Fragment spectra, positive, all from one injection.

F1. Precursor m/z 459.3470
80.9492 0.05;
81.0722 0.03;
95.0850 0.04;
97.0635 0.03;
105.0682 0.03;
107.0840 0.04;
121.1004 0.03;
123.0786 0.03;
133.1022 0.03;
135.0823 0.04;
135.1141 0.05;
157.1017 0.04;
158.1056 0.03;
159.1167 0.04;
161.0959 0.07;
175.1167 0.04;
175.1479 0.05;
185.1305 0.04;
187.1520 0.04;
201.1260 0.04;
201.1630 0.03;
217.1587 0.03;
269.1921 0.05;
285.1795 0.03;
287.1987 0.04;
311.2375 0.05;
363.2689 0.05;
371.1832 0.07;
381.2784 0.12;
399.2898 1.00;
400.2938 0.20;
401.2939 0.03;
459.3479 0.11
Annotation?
Candidate ion formulas, none certain: C29H47O4+ (49% of fragment height). The first would be C29H46O4 as [M+H]+. Assuming C29H47O4+: assigned ions: 399.2898 C26H39O3+, 381.2784 C26H37O2+, 363.2689 C26H35O+, 311.2375 C22H31O+, 175.1479 C13H19+, 161.0959 C11H13O+. RT 7.7 min.

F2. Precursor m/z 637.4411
184.0726 0.06;
315.1903 0.04 <C15H27N2O5+>;
316.1939 0.02;
318.2396 0.02;
319.2225 0.11 <C15H31N2O5+>;
323.1975 0.06 <C17H27N2O4+>;
325.2118 0.03;
337.1736 0.04;
339.1913 0.17 <C17H27N2O5+>;
340.1956 0.04;
341.2065 1.00 <C17H29N2O5+>;
342.2093 0.20;
343.2233 0.16 <C17H31N2O5+>;
344.2283 0.04
What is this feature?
Best ion formula, uncertain: C35H61N2O8+. RT 6.8 min.

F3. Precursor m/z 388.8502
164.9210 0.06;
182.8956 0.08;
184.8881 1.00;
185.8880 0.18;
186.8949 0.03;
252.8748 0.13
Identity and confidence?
Reads as inorganic or metal-containing ion. RT 12.6 min.

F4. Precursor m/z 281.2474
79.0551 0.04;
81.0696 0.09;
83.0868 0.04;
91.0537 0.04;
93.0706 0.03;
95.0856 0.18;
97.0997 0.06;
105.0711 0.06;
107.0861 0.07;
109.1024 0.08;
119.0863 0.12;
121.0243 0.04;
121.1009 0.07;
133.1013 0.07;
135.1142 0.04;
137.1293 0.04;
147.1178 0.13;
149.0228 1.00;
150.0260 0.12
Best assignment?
Best ion formula, uncertain: C18H33O2+. This spectrum alone may not be enough to confirm it. Some main peaks are unassigned, so the spectrum may be mixed. RT 7.2 min.

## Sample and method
Organism: Macrocystis
Mass spectrometer: maXis
Preparation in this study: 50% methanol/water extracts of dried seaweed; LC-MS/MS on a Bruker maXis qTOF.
Run details: material: seaweed thallus; extract: 50% methanol/water
Dataset: Macroalgae samples from Kona, HI
Keywords: seaweed, macroalgae
